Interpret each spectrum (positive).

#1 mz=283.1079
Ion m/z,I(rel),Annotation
283.108,0.82,precursor
269.077,0.10,
266.101,0.07,
266.066,0.12,
265.097,0.25,
249.059,0.07,
248.056,1.00,
240.045,0.05,
238.071,0.12,
221.129,0.06,
197.129,0.12,
154.050,0.33,C7H8NO3+
151.063,0.56,C8H9NO2+•
150.055,0.90,C8H8NO2+
149.060,0.10,C9H9O2+
138.055,0.27,C7H8NO2+
136.040,0.24,C7H6NO2+
134.097,0.34,
129.103,0.05,
123.068,0.20,C7H9NO+•
111.044,0.06,C6H7O2+
110.072,0.07,
110.060,0.08,C6H8NO+
86.097,0.14,
85.029,0.26,C4H5O2+
84.081,0.22,
72.081,0.11,
70.066,0.12,C4H8N+
Result: Ion C16H15N2O3+, likely [M+H]+ of C16H14N2O3; structure open. Retention time: 2.1 min.

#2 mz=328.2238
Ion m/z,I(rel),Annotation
312.070,0.03,
311.066,0.18,
293.056,0.04,
229.155,0.04,
214.164,0.03,
213.160,0.17,C11H21N2O2+
195.150,0.04,
187.145,0.05,C9H19N2O2+
186.169,0.05,
185.165,0.49,C10H21N2O+
166.050,0.12,C8H8NO3+
136.076,0.02,
130.087,0.04,
129.103,0.04,C6H13N2O+
120.081,0.03,
120.045,0.04,C7H6NO+
117.074,0.05,
116.071,1.00,C5H10NO2+
87.100,0.03,
86.097,0.55,C5H12N+
84.081,0.10,C5H10N+
73.084,0.02,
72.081,0.37,C4H10N+
70.065,0.21,C4H8N+
Result: [M+H]+ of C16H29N3O4; a weak lead is Leu-Val-Pro, CC(C)CC(N)C(=O)NC(C(=O)N1CCCC1C(=O)O)C(C)C or something close to it. Retention time: 2.1 min.
Candidates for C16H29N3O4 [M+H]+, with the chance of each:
- Ile-Val-Pro, CCC(C)C(N)C(=O)NC(C(=O)N1CCCC1C(=O)O)C(C)C: 0.10
- Val-Ile-Pro, CCC(C)C(NC(=O)C(N)C(C)C)C(=O)N1CCCC1C(=O)O: 0.08
- Leu-Val-Pro, CC(C)CC(N)C(=O)NC(C(=O)N1CCCC1C(=O)O)C(C)C: 0.06
- Val-Leu-Pro, CC(C)CC(NC(=O)C(N)C(C)C)C(=O)N1CCCC1C(=O)O: 0.04
- other: 0.72

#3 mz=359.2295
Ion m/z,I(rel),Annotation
341.219,0.10,C16H29N4O4+ (H2O lost)
242.150,0.04,C11H20N3O3+
231.171,0.05,C11H23N2O3+
229.118,0.17,C10H17N2O4+
224.140,0.07,C11H18N3O2+
215.139,0.04,C10H19N2O3+
214.156,0.06,C10H20N3O2+
211.108,0.13,C10H15N2O3+
201.124,0.78,C9H17N2O3+
197.129,0.17,C10H17N2O2+
196.145,0.18,C10H18N3O+
184.117,0.04,
183.113,0.83,C9H15N2O2+
156.102,0.09,C8H14NO2+
155.118,0.05,C8H15N2O+
138.092,0.07,C8H12NO+
132.102,0.97,C6H14NO2+
129.102,0.04,C6H13N2O+
129.066,0.06,C5H9N2O2+
118.087,0.26,C5H12NO2+
116.071,0.13,C5H10NO2+
102.055,0.14,C4H8NO2+
86.097,1.00,C5H12N+
84.081,0.06,C5H10N+
84.045,0.15,C4H6NO+
83.061,0.05,C4H7N2+
72.081,0.63,C4H10N+
70.066,0.09,C4H8N+
Result: [M+H]+ of C16H30N4O5; a weak lead is Gln-Val-Leu, CC(C)CC(NC(=O)C(NC(=O)C(N)CCC(N)=O)C(C)C)C(=O)O or something close to it. Retention time: 2.1 min.
Candidates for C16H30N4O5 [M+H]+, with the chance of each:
- Gln-Val-Leu, CC(C)CC(NC(=O)C(NC(=O)C(N)CCC(N)=O)C(C)C)C(=O)O: 0.33
- Gln-Val-Ile, CCC(C)C(NC(=O)C(NC(=O)C(N)CCC(N)=O)C(C)C)C(=O)O: 0.12
- other: 0.55

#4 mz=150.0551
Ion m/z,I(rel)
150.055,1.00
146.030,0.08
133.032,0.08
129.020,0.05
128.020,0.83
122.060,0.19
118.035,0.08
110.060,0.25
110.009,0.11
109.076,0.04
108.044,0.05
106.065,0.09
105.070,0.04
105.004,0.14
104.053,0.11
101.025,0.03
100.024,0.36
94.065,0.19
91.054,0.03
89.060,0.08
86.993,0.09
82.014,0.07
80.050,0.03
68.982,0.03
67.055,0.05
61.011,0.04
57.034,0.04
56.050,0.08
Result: Tentative composition C8H8NO2+. Another ion of the same compound would help confirm this. Retention time: 2.1 min.

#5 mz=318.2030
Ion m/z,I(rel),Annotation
302.066,0.07,
300.106,0.06,
299.103,0.03,
201.124,0.27,C9H17N2O3+
187.108,0.15,C8H15N2O3+
174.132,0.08,
173.129,1.00,C8H17N2O2+
160.116,0.04,
159.113,0.57,C7H15N2O2+
143.118,0.04,C7H15N2O+
137.080,0.27,
136.076,0.60,C8H10NO+
132.102,0.04,
129.103,0.03,
128.107,0.04,
120.081,0.08,C8H10N+
119.050,0.05,C8H7O+
118.086,0.06,C5H12NO2+
116.071,0.04,
114.092,0.04,C6H12NO+
107.049,0.03,
91.054,0.04,
87.055,0.11,C3H7N2O+
86.097,0.52,C5H12N+
84.081,0.06,C5H10N+
72.081,0.21,C4H10N+
70.066,0.08,C4H8N+
60.045,0.08,C2H6NO+
Result: [M+H]+ of C14H27N3O5; a weak lead is Ser-Val-Leu, CC(C)CC(NC(=O)C(NC(=O)C(N)CO)C(C)C)C(=O)O or something close to it. Retention time: 2.2 min.
Candidates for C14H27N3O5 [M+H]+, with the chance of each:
- Ser-Val-Ile, CCC(C)C(NC(=O)C(NC(=O)C(N)CO)C(C)C)C(=O)O: 0.20
- Ser-Val-Leu, CC(C)CC(NC(=O)C(NC(=O)C(N)CO)C(C)C)C(=O)O: 0.15
- Ser-Leu-Val, CC(C)CC(NC(=O)C(N)CO)C(=O)NC(C(=O)O)C(C)C: 0.07
- other: 0.58

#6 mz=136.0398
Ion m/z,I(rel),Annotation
136.040,0.20,precursor
128.951,0.05,
122.037,0.03,
120.045,0.03,
119.049,0.03,
109.102,0.03,
109.076,0.03,
109.065,0.07,
109.048,0.08,
108.045,1.00,C6H6NO+ (CO lost)
107.086,0.08,
107.049,0.03,
96.045,0.12,
95.086,0.06,
95.060,0.30,
95.049,0.04,
94.065,0.03,
93.070,0.07,
92.050,0.06,C6H6N+ (CO2 lost)
91.890,0.04,
91.054,0.25,
82.065,0.03,
81.070,0.10,
80.050,0.43,C5H6N+ (C2O2 lost)
79.054,0.04,
67.055,0.03,
55.935,0.03,
53.039,0.03,
Result: Likely 5-Aminosalicylic acid, Nc1ccc(O)c(C(=O)O)c1 or a close isomer (C7H7NO3, [M+H-H2O]+). Retention time: 2.3 min.
Candidates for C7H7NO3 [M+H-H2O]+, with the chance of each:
- 5-Aminosalicylic acid, Nc1ccc(O)c(C(=O)O)c1: 0.31
- 3-Hydroxyanthranilic acid, Nc1c(O)cccc1C(=O)O: 0.06
- 3-aminosalicylic acid, Nc1cccc(C(=O)O)c1O: 0.04
- other: 0.59

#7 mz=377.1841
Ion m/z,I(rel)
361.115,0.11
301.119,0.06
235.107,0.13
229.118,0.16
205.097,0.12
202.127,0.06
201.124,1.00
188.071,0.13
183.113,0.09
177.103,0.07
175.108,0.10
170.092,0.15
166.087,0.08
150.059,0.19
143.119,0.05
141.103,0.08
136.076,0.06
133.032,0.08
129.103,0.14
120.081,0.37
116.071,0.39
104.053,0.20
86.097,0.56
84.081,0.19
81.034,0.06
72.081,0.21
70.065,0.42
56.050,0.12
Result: Low-mass fragments fit 170.092 C7H12N3O2+, 143.119 C7H15N2O+, 141.103 C7H13N2O+, 136.076 C8H10NO+, 129.103 C6H13N2O+, 120.081 C8H10N+, 116.071 C5H10NO2+, 86.097 C5H12N+, 84.081 C5H10N+, 81.034 C5H5O+, 72.081 C4H10N+, 70.065 C4H8N+, 56.050 C3H6N+. Often a marker: 120.081 (phenylalanine immonium), 86.097 (leucine or isoleucine immonium), 84.081 (lysine or pipecolate immonium); isomers are possible. Retention time: 2.3 min.

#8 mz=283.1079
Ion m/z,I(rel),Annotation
283.107,0.03,precursor
267.077,0.11,C15H11N2O3+ (CH4 lost)
189.074,0.12,
188.071,1.00,C11H10NO2+ (C5H5NO lost)
170.060,0.03,
147.064,0.06,
146.060,0.55,C9H8NO+
144.081,0.09,C10H10N+
118.065,0.04,C8H8N+
96.044,0.11,C5H6NO+
70.066,0.04,
Result: The ion is C16H15N2O3+. A better scan would help confirm this. Retention time: 2.3 min.

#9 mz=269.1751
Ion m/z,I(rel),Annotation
269.175,1.00,precursor
251.164,0.34,C15H23O3+ (H2O lost)
234.157,0.10,
233.154,0.57,C15H21O2+ (2 H2O lost)
224.092,0.13,
215.143,0.23,C15H19O+ (3 H2O lost)
205.159,0.17,C14H21O+ (CH2O2 + H2O lost)
193.123,0.27,C12H17O2+ (C3H8O2 lost)
191.144,0.29,C13H19O+ (C2H6O3 lost)
189.128,0.10,C13H17O+ (C2H8O3 lost)
187.149,0.19,C14H19+ (CH6O4 lost)
179.107,0.30,C11H15O2+ (C4H10O2 lost)
175.112,0.18,C12H15O+ (C3H10O3 lost)
173.133,0.24,C13H17+ (C2H8O4 lost)
164.071,0.33,
163.148,0.11,C12H19+
151.112,0.27,C10H15O+
147.117,0.16,C11H15+
145.102,0.10,C11H13+
135.081,0.32,C9H11O+
133.102,0.25,C10H13+
119.086,0.14,C9H11+
109.101,0.18,C8H13+
107.086,0.25,C8H11+
105.070,0.13,C8H9+
95.086,0.23,C7H11+
93.070,0.21,C7H9+
81.070,0.24,C6H9+
Result: Ion C15H25O4+, likely [M+H]+ of C15H24O4; structure open. Retention time: 2.3 min.
Candidates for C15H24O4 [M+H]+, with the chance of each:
- Deoxydihydro-artemisinin, CC1CCC2C(C)C(O)OC3OC4(C)CCC1C32O4: 0.10
- CC1CCC2C(C)COC3OC4(C)CCC1C32OO4: 0.03
- other: 0.87

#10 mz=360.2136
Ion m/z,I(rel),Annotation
247.111,0.08,
243.135,0.12,C11H19N2O4+
229.119,0.24,C10H17N2O4+
219.150,0.08,C13H19N2O+
214.108,0.09,C10H16NO4+
213.160,0.08,C11H21N2O2+
201.124,0.41,C9H17N2O3+
197.129,0.10,C10H17N2O2+
189.124,0.16,C8H17N2O3+
186.092,0.12,C12H12NO+
185.165,0.20,C10H21N2O+
183.113,0.07,C9H15N2O2+
178.033,0.09,
171.113,0.12,C8H15N2O2+
166.050,0.07,C8H8NO3+
143.118,0.34,C7H15N2O+
136.076,0.07,C8H10NO+
132.102,0.17,C6H14NO2+
129.103,0.16,C6H13N2O+
120.081,0.26,C8H10N+
118.087,0.10,C5H12NO2+
116.071,0.25,C5H10NO2+
102.055,0.10,C4H8NO2+
86.097,0.87,C5H12N+
84.081,0.24,C5H10N+
84.045,0.08,C4H6NO+
72.081,1.00,C4H10N+
70.066,0.59,C4H8N+
Result: Ion C16H30N3O6+, likely [M+H]+ of C16H29N3O6; structure open. Retention time: 2.4 min.
Candidates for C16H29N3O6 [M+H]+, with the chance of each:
- Val-Glu-Ile, CCC(C)C(NC(=O)C(CCC(=O)O)NC(=O)C(N)C(C)C)C(=O)O: 0.07
- Glu-Val-Ile, CCC(C)C(NC(=O)C(NC(=O)C(N)CCC(=O)O)C(C)C)C(=O)O: 0.03
- other: 0.90

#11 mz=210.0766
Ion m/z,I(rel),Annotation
210.076,0.75,precursor
193.069,0.11,
192.066,1.00,C10H10NO3+ (H2O lost)
166.086,0.06,C9H12NO2+ (CO2 lost)
154.050,0.07,C7H8NO3+ (C3H4O lost)
137.043,0.06,
136.040,0.79,C7H6NO2+ (C3H6O2 lost)
110.060,0.04,
108.045,0.05,C6H6NO+
57.034,0.07,C3H5O+
Result: [M+H]+ of C10H11NO4; a weak lead is 2-hydroxy-5-(propanoylamino)benzoic acid, CCC(=O)Nc1ccc(O)c(C(=O)O)c1 or something close to it. Retention time: 2.5 min.
Candidates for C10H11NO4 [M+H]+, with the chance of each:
- 2-hydroxy-5-(propanoylamino)benzoic acid, CCC(=O)Nc1ccc(O)c(C(=O)O)c1: 0.44
- 5-amino-2-hydroxy-3-propanoylbenzoic acid, CCC(=O)c1cc(N)cc(C(=O)O)c1O: 0.05
- other: 0.51

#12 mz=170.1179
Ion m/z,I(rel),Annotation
170.118,0.58,precursor
154.123,0.08,
152.035,0.10,
151.058,0.07,
142.147,0.41,
140.107,0.35,C8H14NO+ (CH2O lost)
139.095,0.07,
138.092,1.00,C8H12NO+ (CH4O lost)
127.112,0.16,C8H15O+ (HNCO lost)
113.108,0.09,
113.096,0.07,C7H13O+ (C2H3NO lost)
110.097,0.43,C7H12N+ (C2H4O2 lost)
110.060,0.42,C6H8NO+ (C3H8O lost)
100.112,0.63,C6H14N+ (C3H2O2 lost)
97.065,0.09,C6H9O+ (C3H7NO lost)
96.081,0.07,C6H10N+ (C3H6O2 lost)
96.044,0.08,C5H6NO+ (C4H10O lost)
95.086,0.37,C7H11+ (C2H5NO2 lost)
93.070,0.14,C7H9+ (C2H7NO2 lost)
89.071,0.08,
86.097,0.13,C5H12N+ (C4H4O2 lost)
85.065,0.18,C5H9O+ (C4H7NO lost)
83.086,0.07,C6H11+ (C3H5NO2 lost)
82.065,0.10,C5H8N+ (C4H8O2 lost)
72.081,0.07,C4H10N+ (C5H6O2 lost)
69.070,0.12,C5H9+
67.055,0.11,C5H7+
55.055,0.07,C4H7+
Result: Ion C9H16NO2+, likely [M+H]+ of C9H15NO2; structure open. Retention time: 2.5 min.

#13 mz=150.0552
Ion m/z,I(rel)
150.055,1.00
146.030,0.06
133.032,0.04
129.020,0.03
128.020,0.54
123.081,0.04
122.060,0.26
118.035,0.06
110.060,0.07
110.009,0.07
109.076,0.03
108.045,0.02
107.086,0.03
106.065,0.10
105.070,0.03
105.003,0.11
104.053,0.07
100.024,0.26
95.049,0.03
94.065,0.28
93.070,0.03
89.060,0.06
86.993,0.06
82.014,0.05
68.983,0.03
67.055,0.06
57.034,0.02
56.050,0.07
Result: The ion is C8H8NO2+. Retention time: 2.5 min.

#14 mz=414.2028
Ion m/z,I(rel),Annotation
414.203,0.06,precursor
278.122,0.05,
277.118,0.30,C14H17N2O4+
275.102,0.02,
274.127,0.16,
273.124,1.00,C15H17N2O3+
261.095,0.05,
260.092,0.34,C14H14NO4+
255.113,0.09,C15H15N2O2+
200.071,0.07,C12H10NO2+
168.066,0.10,C8H10NO3+
139.095,0.03,
138.092,0.43,C8H12NO+
124.076,0.08,C7H10NO+
108.045,0.03,
Result: Tentative composition C22H28N3O5+. Another ion of the same compound would help confirm this. Retention time: 2.5 min.

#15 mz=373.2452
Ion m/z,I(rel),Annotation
355.234,0.07,C17H31N4O4+ (H2O lost)
245.186,0.03,
243.134,0.14,C11H19N2O4+
242.150,0.06,C11H20N3O3+
225.124,0.07,C11H17N2O3+
224.140,0.04,
215.139,0.34,C10H19N2O3+
214.155,0.04,C10H20N3O2+
198.133,0.03,
197.129,0.31,C10H17N2O2+
196.145,0.11,C10H18N3O+
170.118,0.02,
157.134,0.04,
141.066,0.04,C6H9N2O2+
133.106,0.02,
132.102,0.50,C6H14NO2+
131.118,0.02,
129.066,0.06,C5H9N2O2+
102.055,0.06,C4H8NO2+
87.100,0.04,
86.097,1.00,C5H12N+
84.081,0.03,
84.045,0.10,C4H6NO+
83.061,0.03,
70.065,0.03,
69.070,0.02,
Result: [M+H]+ of C17H32N4O5; a weak lead is Gln-Leu-Ile, CCC(C)C(NC(=O)C(CC(C)C)NC(=O)C(N)CCC(N)=O)C(=O)O or something close to it. Retention time: 2.5 min.

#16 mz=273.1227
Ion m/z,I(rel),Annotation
273.123,1.00,precursor
257.092,0.13,C14H13N2O3+ (CH4 lost)
256.154,0.03,
256.117,0.07,
255.113,0.45,C15H15N2O2+ (H2O lost)
254.117,0.04,
244.097,0.05,C14H14NO3+ (CH3N lost)
239.092,0.21,
229.097,0.03,C13H13N2O2+ (C2H4O lost)
228.123,0.03,
227.118,0.07,C14H15N2O+ (CH2O2 lost)
226.087,0.02,C14H12NO2+ (CH5NO lost)
221.081,0.03,
201.124,0.05,
198.092,0.04,C13H12NO+ (C2H5NO2 lost)
193.087,0.31,C11H13O3+ (C4H4N2 lost)
155.118,0.06,
135.081,0.02,C9H11O+
131.050,0.02,C9H7O+
126.055,0.02,C6H8NO2+
121.065,0.03,C8H9O+
116.053,0.04,
104.053,0.08,
95.049,0.02,C6H7O+
86.097,0.05,C5H12N+
84.081,0.04,C5H10N+
70.065,0.09,C4H8N+
56.050,0.03,C3H6N+
Result: Tentative composition C15H17N2O3+. Possibly formed in the source. Retention time: 2.6 min.

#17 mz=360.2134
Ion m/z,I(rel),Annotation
342.145,0.04,
245.129,0.06,C14H17N2O2+
231.116,0.13,
229.119,0.20,C10H17N2O4+
217.134,0.12,C13H17N2O+
213.124,0.10,C10H17N2O3+
203.122,0.35,
202.128,0.09,
201.124,1.00,C9H17N2O3+
200.140,0.12,C9H18N3O2+
183.113,0.15,C9H15N2O2+
158.100,0.16,
157.134,0.07,C8H17N2O+
156.102,0.07,C8H14NO2+
155.118,0.05,C8H15N2O+
143.118,0.08,C7H15N2O+
141.103,0.08,C7H13N2O+
132.102,0.19,C6H14NO2+
129.102,0.06,C6H13N2O+
120.081,0.22,C8H10N+
116.071,0.17,C5H10NO2+
104.053,0.14,
87.100,0.05,
86.097,0.97,C5H12N+
84.081,0.08,C5H10N+
72.081,0.20,C4H10N+
70.065,0.43,C4H8N+
56.050,0.06,C3H6N+
Result: [M+H]+ of C16H29N3O6; a weak lead is Leu-Asp-Ile, CCC(C)C(NC(=O)C(CC(=O)O)NC(=O)C(N)CC(C)C)C(=O)O or something close to it. Retention time: 2.6 min.

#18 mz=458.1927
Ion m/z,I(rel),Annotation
458.193,0.05,precursor
322.112,0.06,
321.108,0.33,C15H17N2O6+
318.117,0.17,
317.113,1.00,C16H17N2O5+
305.085,0.05,
304.082,0.33,C15H14NO6+
303.098,0.06,C15H15N2O5+
300.106,0.06,
299.103,0.34,C16H15N2O4+
286.071,0.11,C15H12NO5+
281.092,0.02,
244.061,0.02,
168.066,0.10,C8H10NO3+
139.095,0.06,
138.092,0.74,C8H12NO+
124.076,0.15,C7H10NO+
108.045,0.03,
Result: Tentative composition C23H28N3O7+. Retention time: 2.7 min.

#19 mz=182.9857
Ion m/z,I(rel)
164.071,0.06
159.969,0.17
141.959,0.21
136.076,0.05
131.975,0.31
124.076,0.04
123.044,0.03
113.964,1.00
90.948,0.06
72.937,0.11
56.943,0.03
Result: Likely inorganic or metal-containing ion. Retention time: 2.7 min.

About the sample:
Organism: Homo sapiens
Instrument: Q Exactive
Study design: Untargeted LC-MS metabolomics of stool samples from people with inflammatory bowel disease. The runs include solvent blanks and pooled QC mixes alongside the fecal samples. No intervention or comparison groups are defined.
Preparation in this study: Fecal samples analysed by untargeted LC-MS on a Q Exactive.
Clinical group: inflammatory bowel disease
Material: feces
Study: IBD Stool Samples Metabolomics
